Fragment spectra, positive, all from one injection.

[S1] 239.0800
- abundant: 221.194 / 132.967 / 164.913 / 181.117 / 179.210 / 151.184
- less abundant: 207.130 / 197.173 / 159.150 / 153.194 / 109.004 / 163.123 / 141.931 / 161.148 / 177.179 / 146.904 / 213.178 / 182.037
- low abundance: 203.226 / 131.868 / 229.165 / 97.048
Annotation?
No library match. Formula: undetermined. Retention 605 s.

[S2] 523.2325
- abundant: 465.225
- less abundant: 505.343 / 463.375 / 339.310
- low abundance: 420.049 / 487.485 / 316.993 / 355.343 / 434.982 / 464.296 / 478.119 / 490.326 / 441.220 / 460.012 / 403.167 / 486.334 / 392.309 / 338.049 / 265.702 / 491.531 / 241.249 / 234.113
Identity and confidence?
Best ion formula, uncertain: C28H36NaO8+. This scan alone may not settle the call. Retention 274 s.

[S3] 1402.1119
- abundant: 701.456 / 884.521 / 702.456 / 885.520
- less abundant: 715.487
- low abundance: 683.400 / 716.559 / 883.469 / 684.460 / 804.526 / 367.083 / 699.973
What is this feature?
Best ion formula, uncertain: C78H155N4O12P2+. Another ion of the same compound would help confirm this. Much of the strong signal is not assigned to this ion. Retention 984 s.

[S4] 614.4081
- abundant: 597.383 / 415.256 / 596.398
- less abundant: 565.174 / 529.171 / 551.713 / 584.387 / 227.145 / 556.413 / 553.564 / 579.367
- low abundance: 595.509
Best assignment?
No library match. Formula: undetermined. Neutral losses: NH3 to 597.383, H2O to 596.398. Retention 656 s.

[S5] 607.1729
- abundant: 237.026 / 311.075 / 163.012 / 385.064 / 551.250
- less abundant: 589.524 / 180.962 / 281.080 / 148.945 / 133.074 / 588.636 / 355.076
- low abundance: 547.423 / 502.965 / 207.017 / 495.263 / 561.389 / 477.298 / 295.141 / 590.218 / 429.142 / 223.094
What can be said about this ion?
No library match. Tentative formulas, best first: C22H36KN2O15+ (score 0.12, explains 66%). Retention 998 s.

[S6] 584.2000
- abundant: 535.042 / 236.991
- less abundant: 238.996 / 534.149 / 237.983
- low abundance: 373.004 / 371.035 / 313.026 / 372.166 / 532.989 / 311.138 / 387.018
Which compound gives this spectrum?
Best ion formula, uncertain: C26H34NO14+. This scan alone may not settle the call. Much of the strong signal is not assigned to this ion. Retention 861 s.

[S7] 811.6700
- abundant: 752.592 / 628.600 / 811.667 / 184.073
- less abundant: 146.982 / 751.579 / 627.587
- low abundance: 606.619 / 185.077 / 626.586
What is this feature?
Probably SM 40:0;O2, C45H93N2O6P, as [M+Na]+. Retention 1419 s.
Assigned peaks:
- 811.667 = C45H93N2NaO6P+ (precursor)
- 752.592 = C42H84NNaO6P+ (C3H9N lost)
- 146.982 = C2H5NaO4P+

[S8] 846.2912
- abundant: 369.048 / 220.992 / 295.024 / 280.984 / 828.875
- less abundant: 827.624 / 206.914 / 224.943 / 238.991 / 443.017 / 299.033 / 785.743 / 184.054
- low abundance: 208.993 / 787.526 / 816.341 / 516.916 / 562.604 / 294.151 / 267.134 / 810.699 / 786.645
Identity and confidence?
Likely siloxane background ion. This scan alone may not settle the call. Retention 1470 s.

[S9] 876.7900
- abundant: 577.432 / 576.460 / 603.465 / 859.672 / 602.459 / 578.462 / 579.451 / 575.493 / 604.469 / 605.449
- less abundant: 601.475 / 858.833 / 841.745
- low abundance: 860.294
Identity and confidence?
Best ion formula, uncertain: C55H104NO6+. What was isolated is the M+2 isotope of that ion. Retention 1655 s.

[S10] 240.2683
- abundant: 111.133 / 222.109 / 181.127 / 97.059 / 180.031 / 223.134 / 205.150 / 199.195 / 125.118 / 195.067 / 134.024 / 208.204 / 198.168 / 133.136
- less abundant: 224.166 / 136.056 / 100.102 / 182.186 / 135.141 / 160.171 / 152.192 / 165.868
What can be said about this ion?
Best ion formula, uncertain: C16H34N+. Much of the strong signal is not assigned to this ion. Retention 591 s.

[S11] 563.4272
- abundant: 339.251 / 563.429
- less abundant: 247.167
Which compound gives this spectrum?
Best ion formula, uncertain: C32H60NaO6+. Retention 423 s.
Assigned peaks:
- 563.429 = C32H60NaO6+ (precursor)
- 339.251 = C18H36NaO4+
- 247.167 = C14H24NaO2+

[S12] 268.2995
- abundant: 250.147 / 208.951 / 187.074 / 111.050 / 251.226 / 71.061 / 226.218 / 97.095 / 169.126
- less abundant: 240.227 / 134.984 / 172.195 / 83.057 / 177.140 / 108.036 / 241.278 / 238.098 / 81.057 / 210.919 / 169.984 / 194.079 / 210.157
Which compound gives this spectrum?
Best ion formula, uncertain: C18H38N+. Much of the strong signal is not assigned to this ion. Retention 721 s.

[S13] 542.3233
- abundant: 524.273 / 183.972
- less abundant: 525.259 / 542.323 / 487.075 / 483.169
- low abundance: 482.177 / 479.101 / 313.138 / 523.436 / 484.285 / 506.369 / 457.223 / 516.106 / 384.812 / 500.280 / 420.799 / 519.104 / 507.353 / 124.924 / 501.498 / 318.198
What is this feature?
Composition C28H49NO7P+; not identified further. This scan alone may not settle the call. Much of the strong signal is not assigned to this ion. Retention 370 s.

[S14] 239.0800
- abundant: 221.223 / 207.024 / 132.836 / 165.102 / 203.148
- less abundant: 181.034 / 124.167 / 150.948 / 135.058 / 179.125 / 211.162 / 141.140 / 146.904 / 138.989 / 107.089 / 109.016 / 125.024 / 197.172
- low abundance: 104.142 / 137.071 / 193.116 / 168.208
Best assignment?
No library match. Formula: undetermined. Retention 728 s.

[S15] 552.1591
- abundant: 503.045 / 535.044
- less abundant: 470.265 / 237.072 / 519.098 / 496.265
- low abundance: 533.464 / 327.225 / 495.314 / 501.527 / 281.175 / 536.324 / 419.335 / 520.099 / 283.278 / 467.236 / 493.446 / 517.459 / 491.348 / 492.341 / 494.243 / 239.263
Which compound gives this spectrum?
Likely siloxane background ion. This scan alone may not settle the call. Retention 920 s.

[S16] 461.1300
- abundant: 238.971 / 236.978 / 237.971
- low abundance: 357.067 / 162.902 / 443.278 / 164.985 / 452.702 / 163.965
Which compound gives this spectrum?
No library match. Tentative formulas, best first: C18H26N2O10P+ (score 0.14, explains 83%). Retention 729 s.

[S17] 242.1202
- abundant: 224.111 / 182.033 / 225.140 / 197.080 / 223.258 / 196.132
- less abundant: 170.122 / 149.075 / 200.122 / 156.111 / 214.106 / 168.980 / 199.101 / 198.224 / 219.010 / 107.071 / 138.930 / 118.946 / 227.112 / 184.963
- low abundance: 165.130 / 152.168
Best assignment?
Best ion formula, uncertain: C12H20NO2S+. Much of the strong signal is not assigned to this ion. Retention 921 s.

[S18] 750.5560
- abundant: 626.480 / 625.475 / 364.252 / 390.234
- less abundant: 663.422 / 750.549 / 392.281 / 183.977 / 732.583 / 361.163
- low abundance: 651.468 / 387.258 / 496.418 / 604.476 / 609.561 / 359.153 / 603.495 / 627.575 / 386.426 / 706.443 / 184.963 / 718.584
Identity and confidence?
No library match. Tentative formulas, best first: C40H82NO7P2+ (score 0.30, explains 85%). Retention 1262 s.

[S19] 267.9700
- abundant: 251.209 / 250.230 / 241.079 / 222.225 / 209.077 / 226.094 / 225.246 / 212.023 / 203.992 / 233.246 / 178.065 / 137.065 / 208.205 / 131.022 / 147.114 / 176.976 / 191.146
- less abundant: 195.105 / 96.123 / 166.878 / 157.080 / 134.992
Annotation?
Likely inorganic or metal-containing ion. This scan alone may not settle the call. Retention 88 s.

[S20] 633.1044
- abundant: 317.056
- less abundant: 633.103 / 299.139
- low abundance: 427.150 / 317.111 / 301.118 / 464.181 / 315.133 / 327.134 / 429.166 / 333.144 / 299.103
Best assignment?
Possibly a dimer of the ion at 317.056. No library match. Tentative formulas, best first: C23H25N2O19+ (score 0.17, explains 95%). Retention 133 s.

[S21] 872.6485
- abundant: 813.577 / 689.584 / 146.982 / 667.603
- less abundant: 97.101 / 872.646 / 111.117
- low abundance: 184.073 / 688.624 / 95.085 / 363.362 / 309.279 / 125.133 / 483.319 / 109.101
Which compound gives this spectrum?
Likely formula C50H92NO7P ([M+Na]+, ion C50H92NNaO7P+). Class: Glycerophospholipids. Retention 1374 s.
Assigned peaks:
- 872.646 = C50H92NNaO7P+ (precursor)
- 813.577 = C47H83NaO7P+ (C3H9N lost)
- 146.982 = C2H5NaO4P+
- 111.117 = C8H15+
- 97.101 = C7H13+

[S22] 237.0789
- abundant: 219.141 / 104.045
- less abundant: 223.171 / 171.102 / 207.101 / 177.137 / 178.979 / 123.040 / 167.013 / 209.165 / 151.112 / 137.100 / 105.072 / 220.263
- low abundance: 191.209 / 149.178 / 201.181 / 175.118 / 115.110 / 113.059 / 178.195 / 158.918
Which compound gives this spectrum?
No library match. Formula: undetermined. Fragments with one fitting formula: 171.102 C9H15O3+. Retention 401 s.

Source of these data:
Sample origin: Homo sapiens
Acquired on: LTQ Velos ETD
Method: LC-MS/MS lipidomics, positive mode
Material: blood plasma
Clinical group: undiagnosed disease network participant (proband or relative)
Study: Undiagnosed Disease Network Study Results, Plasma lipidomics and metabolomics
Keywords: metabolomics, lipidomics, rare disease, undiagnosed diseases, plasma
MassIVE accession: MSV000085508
